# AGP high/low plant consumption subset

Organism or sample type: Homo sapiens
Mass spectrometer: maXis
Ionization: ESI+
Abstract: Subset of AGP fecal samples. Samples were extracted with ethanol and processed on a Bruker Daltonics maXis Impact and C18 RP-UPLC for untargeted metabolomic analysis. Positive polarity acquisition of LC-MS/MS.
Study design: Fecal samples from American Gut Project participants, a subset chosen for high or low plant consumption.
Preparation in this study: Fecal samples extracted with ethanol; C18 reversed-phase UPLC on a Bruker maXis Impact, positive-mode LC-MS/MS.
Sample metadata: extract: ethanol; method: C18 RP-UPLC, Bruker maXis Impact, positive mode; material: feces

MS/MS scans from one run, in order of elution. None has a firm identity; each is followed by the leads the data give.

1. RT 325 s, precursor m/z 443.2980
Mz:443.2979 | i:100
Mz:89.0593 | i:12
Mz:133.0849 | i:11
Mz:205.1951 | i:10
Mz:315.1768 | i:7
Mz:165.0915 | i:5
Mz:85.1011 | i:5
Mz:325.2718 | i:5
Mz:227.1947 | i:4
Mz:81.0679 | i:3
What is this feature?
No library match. Formula: undetermined. Small ions: 89.0593 C4H9O2+, 85.1011 C6H13+.

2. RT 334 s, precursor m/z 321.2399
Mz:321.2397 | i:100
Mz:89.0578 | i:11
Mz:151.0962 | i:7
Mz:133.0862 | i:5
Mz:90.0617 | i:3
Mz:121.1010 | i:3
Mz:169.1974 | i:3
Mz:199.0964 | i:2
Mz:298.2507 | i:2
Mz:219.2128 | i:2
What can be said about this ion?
Tentative composition C18H34NaO3+. This ion alone may not settle the call.

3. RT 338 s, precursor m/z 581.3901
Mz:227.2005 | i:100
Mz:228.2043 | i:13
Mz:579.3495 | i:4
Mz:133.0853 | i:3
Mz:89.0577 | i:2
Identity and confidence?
Tentatively CCCCCCCCCCCC(=O)OCCOCCOCCOCCOCCOCCOCCOCCC(=O)O or a related isomer (C29H56O11, [M+H]+).
Fragment ions: 227.2005 C14H27O2+
Ranked candidates for C29H56O11 [M+H]+: 0.35 CCCCCCCCCCCC(=O)OCCOCCOCCOCCOCCOCCOCCOCCC(=O)O; 0.14 CCCCCCCCCCCC(=O)OCCOCCOCCOCCOCCOCCOCCOCC(=O)OC; 0.51 not listed
